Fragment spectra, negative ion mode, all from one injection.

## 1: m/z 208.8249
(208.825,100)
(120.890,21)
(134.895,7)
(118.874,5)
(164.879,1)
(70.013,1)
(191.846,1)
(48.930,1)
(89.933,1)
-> Likely inorganic or metal-containing ion. Elutes at 443 s. CE 30.

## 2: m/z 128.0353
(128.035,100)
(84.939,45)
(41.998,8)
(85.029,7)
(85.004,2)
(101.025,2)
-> The ion is C5H6NO3-. Elutes at 443 s. CE 30.

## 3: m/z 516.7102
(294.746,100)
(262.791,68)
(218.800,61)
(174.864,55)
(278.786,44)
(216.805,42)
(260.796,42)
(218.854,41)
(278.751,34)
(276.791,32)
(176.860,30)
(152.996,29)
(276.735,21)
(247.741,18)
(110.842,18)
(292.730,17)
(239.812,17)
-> Likely inorganic or metal-containing ion. Elutes at 443 s. CE 30.

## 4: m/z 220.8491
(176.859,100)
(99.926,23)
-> Likely inorganic or metal-containing ion. Elutes at 442 s. CE 30.

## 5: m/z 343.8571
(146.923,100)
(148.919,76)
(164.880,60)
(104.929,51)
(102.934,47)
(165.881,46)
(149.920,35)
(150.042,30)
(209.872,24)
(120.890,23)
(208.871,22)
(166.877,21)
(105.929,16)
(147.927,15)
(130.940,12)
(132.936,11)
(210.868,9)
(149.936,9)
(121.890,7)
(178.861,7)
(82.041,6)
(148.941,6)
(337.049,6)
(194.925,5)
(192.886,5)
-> Likely inorganic or metal-containing ion. Elutes at 442 s. CE 30.

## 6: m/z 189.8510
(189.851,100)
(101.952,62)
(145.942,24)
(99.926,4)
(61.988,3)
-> Likely inorganic or metal-containing ion. The spectrum may be mixed. Elutes at 442 s. CE 30.

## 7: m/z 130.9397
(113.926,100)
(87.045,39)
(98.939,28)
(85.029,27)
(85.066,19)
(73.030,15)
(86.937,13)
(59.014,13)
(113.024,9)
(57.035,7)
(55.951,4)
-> Unassigned. Elutes at 443 s. CE 30.

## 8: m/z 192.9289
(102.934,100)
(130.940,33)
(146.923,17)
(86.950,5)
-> Likely inorganic or metal-containing ion. Elutes at 442 s. CE 30.

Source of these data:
Species: Lacticaseibacillus casei
MS platform: Thermo Orbitrap Exploris 120
Study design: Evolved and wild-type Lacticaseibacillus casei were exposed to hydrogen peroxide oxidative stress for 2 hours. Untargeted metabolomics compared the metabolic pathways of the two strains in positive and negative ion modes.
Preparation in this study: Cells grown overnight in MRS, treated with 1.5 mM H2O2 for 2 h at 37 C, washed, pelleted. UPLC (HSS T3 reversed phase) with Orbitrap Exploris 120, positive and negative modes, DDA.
Dose: 1.5 mM
Treatment: hydrogen peroxide oxidative stress
Method: negative ion mode, reversed phase
Genotype: evolved strain
Time: 2 hours
Medium: MRS
Material: bacterial cells
Data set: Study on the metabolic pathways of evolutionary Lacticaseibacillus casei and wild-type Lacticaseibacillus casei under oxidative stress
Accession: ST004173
